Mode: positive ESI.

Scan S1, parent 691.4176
301.1411 = 327 (C16H22NaO4+) | 413.2661 = 999 | 691.4163 = 368 (C40H60NaO8+ (precursor))
Which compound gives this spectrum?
Best ion formula, uncertain: C40H60NaO8+. (p = 0.55). tR 4.0 min.

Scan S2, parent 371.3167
55.0581 = 67 | 57.0695 = 44 (C4H9+) | 59.0635 = 177 | 71.0877 = 69 | 83.0502 = 122 (C5H7O+) |
88.1078 = 42 | 101.0583 = 207 | 111.0446 = 283 (C6H7O2+) | 129.0543 = 959 (C6H9O3+) | 135.1220 = 52 |
147.0662 = 320 (C6H11O4+) | 166.9537 = 144 | 241.1805 = 335 (C14H25O3+) | 259.1919 = 310 (C14H27O4+) | 266.9730 = 42 |
266.9914 = 42 | 268.9800 = 364 | 312.3290 = 175 | 353.2489 = 48 | 354.3241 = 73 |
356.2262 = 49 | 371.3141 = 999 (C22H43O4+ (precursor))
Best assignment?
Tentatively Di(2-ethylhexyl) adipate, CCCCC(CC)COC(=O)CCCCC(=O)OCC(CC)CCCC (C22H42O4, [M+H]+). This scan alone may not settle the call. (p = 0.50). tR 4.0 min.
Ranked candidates for C22H42O4 [M+H]+: Di(2-ethylhexyl) adipate, CCCCC(CC)COC(=O)CCCCC(=O)OCC(CC)CCCC (50%) | Dioctyl adipate, CCCCCCCCOC(=O)CCCCC(=O)OCCCCCCCC (11%) | not listed (39%)

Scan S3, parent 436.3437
57.0721 = 17 | 71.0875 = 17 | 113.1353 = 27 | 149.0236 = 267 (C8H5O3+) | 159.1167 = 16 (C12H15+) |
160.9934 = 16 | 167.0303 = 44 | 167.0442 = 25 | 261.0462 = 54 | 275.1697 = 16 |
279.1607 = 16 (C16H23O4+) | 335.1264 = 26 | 377.1288 = 104 | 383.3259 = 25 | 383.3467 = 37 |
391.2847 = 299 (C24H39O4+ loss of C2H7N) | 395.1076 = 25 | 401.3099 = 45 | 401.3410 = 32 | 419.3361 = 36 |
419.3711 = 95 | 436.3388 = 999 (C26H46NO4+ (precursor))
Identity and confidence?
Likely formula C26H42O4 ([M+NH4]+, ion C26H46NO4+). This scan alone may not settle the call. (p = 0.88). tR 4.0 min.

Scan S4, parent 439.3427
57.0736 = 42 | 121.1067 = 48 | 125.1281 = 41 | 127.0761 = 54 (C7H11O2+) | 135.1140 = 56 |
137.0974 = 46 (C9H13O+) | 147.1144 = 41 | 165.1624 = 64 | 175.1436 = 51 | 207.2101 = 63 (C15H27+) |
275.2763 = 62 | 315.3075 = 162 | 333.3164 = 433 (C23H41O+) | 335.3237 = 53 | 351.3269 = 409 (C23H43O2+ loss of C3H4O3) |
351.3495 = 47 | 361.3069 = 122 | 377.3406 = 81 (C25H45O2+ loss of CH2O3) | 395.3464 = 150 | 398.2961 = 97 |
421.3325 = 99 (C26H45O4+ loss of H2O) | 439.3428 = 999 (C26H47O5+ (precursor))
Annotation?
[M+H]+ of C26H46O5; a weak lead is CCCCCCCCCCCCCCCCCC=C1CC(CO)(COC(C)=O)OC1=O or something close to it. This scan alone may not settle the call. (p = 0.51). tR 4.0 min.
Ranked candidates for C26H46O5 [M+H]+: CCCCCCCCCCCCCCCCCC=C1CC(CO)(COC(C)=O)OC1=O (51%) | not listed (49%)

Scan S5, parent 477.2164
117.0100 = 52 | 147.0192 = 47 | 159.0286 = 26 | 165.0313 = 134 (C5H10O4P+) | 183.0411 = 282 |
198.9855 = 33 | 229.0023 = 389 (C5H11O6P2+) | 301.1414 = 25 | 379.1068 = 101 (C15H25O7P2+ loss of C7H14) | 395.3003 = 23 |
417.1490 = 51 | 417.1645 = 59 | 435.1693 = 999 (C19H33O7P2+ loss of C3H6) | 460.2906 = 22 | 477.2157 = 902 (C22H39O7P2+ (precursor))
Annotation?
Best ion formula, uncertain: C22H39O7P2+. (p = 0.74). tR 4.0 min.

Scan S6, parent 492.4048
101.1092 = 28 | 102.1279 = 999 | 149.0229 = 65 (C8H5O3+) | 391.2855 = 105 (C24H39O4+) | 492.4047 = 671 (C30H54NO4+ (precursor))
Best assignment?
Best ion formula, uncertain: C30H54NO4+. (p = 0.81). tR 4.0 min.

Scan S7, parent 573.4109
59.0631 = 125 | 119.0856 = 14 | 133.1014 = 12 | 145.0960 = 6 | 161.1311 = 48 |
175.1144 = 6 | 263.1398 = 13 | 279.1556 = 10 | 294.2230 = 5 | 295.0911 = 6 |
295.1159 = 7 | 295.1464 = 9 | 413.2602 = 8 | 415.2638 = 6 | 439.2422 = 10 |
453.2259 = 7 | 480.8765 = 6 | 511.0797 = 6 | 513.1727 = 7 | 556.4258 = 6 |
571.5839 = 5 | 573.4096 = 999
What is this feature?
Small ions: 145.0960 C6H13N2O2+, 133.1014 C10H13+, 119.0856 C9H11+. No confident formula. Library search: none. tR 4.1 min.

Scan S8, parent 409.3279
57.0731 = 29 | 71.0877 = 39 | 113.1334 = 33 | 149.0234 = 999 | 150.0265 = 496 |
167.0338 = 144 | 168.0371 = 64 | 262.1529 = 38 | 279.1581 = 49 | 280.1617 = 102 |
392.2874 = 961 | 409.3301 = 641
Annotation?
Best ion formula, uncertain: C23H46NaO4+. This ion alone may not settle the call. tR 4.1 min.

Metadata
Organism or sample type: Mus musculus
Strain: C57BL/6
Time: 16 weeks of age
Material: plasma
Treatment: high-fat diet
Dataset: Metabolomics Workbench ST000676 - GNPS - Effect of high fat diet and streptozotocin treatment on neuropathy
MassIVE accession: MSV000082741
